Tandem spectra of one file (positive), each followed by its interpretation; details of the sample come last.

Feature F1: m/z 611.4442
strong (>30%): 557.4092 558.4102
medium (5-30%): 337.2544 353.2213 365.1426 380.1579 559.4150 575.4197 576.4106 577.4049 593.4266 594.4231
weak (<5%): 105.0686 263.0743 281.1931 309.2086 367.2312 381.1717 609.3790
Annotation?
C37H59N2O5+; most likely C37H58N2O5 as [M+H]+. No structure assigned. Estimated probability 0.85. Retention time: 16.1 min.
Possible structures for C37H58N2O5 [M+H]+ (probability): CC(CCC(=O)NCCCCCNC(=O)Cc1ccccc1)C1CCC2C3C(O)CC4CC(O)CCC4(C)C3CC(O)C12C (in silico) (0.15); Cc1ccc(C(=O)NCCCCCNC(=O)CCC(C)C2CCC3C4C(O)CC5CC(O)CCC5(C)C4CC(O)C23C)cc1 (in silico) (0.05); something else (0.80)
Peak assignments: m/z 593.4266 C37H57N2O4+ (H2O lost); m/z 575.4197 C37H55N2O3+ (2 H2O lost); m/z 557.4092 C37H53N2O2+ (3 H2O lost); m/z 353.2213 C22H29N2O2+; m/z 337.2544 C24H33O+

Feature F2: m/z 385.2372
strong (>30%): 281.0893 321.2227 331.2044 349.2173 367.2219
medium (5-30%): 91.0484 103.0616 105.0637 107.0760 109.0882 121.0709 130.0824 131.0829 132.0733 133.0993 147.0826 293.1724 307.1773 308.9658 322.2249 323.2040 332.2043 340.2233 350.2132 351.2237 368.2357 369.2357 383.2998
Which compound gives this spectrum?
Precursor loses H2O to 367.2219, 3 H2O to 331.2044. Low-mass fragments fit 105.0637 C3H9N2O2+. Retention time: 16.2 min.

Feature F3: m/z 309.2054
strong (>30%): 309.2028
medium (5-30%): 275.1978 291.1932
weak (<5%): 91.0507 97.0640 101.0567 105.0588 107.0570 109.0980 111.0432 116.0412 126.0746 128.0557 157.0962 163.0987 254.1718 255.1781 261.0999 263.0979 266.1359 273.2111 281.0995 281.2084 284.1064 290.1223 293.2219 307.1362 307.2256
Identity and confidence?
Precursor loses H2O to 291.1932, CO to 281.2084. Retention time: 16.2 min.

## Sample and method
Source: Streptomyces
Instrument: micrOTOF-Q II
Preparation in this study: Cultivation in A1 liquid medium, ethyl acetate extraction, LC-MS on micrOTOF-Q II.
Run details: method: micrOTOF-Q II; medium: A1 liquid medium; strain: BRB-033; material: bacterial culture extract; extract: ethyl acetate
Dataset: Marine Bacteria from Sao / Brazil
